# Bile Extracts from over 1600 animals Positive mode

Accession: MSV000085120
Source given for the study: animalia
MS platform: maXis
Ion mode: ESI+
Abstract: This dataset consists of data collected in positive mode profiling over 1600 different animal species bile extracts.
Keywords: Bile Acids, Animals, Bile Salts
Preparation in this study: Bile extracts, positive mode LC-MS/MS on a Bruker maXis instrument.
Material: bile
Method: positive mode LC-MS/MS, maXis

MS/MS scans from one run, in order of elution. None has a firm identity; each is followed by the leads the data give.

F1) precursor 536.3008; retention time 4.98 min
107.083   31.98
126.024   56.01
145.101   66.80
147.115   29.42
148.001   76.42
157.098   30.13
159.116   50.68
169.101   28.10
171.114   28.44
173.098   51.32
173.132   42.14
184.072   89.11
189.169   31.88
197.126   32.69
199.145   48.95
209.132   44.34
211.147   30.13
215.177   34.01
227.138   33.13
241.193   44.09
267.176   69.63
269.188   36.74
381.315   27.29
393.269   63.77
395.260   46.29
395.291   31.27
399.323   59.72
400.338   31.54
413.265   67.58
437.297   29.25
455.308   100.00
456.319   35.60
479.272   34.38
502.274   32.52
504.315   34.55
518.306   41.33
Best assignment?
Fragments with one fitting formula: 173.132 C13H17+, 169.101 C13H13+, 159.116 C12H15+, 145.101 C11H13+. Formula candidates: C29H46NO6S+, score 0.13. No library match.

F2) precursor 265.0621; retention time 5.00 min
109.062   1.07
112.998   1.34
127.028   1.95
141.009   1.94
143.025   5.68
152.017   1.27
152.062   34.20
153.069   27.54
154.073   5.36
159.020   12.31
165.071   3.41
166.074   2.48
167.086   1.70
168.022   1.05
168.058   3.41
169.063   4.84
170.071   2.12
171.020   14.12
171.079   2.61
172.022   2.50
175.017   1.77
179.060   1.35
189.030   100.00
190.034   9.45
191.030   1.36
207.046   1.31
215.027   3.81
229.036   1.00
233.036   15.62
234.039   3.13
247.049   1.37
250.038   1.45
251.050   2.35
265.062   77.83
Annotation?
Likely methyl diphenyl phosphate, COP(=O)(Oc1ccccc1)Oc1ccccc1 (C13H13O4P, [M+H]+). Confidence 0.70.
Ranked candidates for C13H13O4P [M+H]+: 70% methyl diphenyl phosphate, COP(=O)(Oc1ccccc1)Oc1ccccc1; 30% none of these
Peak formulas, by exact mass: 265.062 = C13H14O4P+ precursor; 233.036 = C12H10O3P+ loss of CH4O; 189.030 = C7H10O4P+ (*OP(=O)(OC)Oc1ccccc1); 171.020 = C7H8O3P+ (*P(=O)(OC)Oc1ccccc1); 169.063 = C12H9O+ loss of CH5O3P; 159.020 = C6H8O3P+; 153.069 = C12H9+; 152.062 = C12H8+•

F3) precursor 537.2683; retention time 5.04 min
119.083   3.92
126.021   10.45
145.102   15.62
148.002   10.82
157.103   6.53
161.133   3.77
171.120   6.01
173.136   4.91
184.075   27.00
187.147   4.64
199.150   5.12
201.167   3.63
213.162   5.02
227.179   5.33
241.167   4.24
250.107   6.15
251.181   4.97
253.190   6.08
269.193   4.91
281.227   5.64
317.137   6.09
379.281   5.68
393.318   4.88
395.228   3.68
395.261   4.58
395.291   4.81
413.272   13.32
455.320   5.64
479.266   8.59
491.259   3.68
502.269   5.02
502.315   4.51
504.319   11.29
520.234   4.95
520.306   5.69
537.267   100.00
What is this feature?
Neutral losses: CH2O2 to 491.259, C12H20O10 to 213.162. Fragments with one fitting formula: 161.133 C12H17+. Formula: undetermined. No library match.
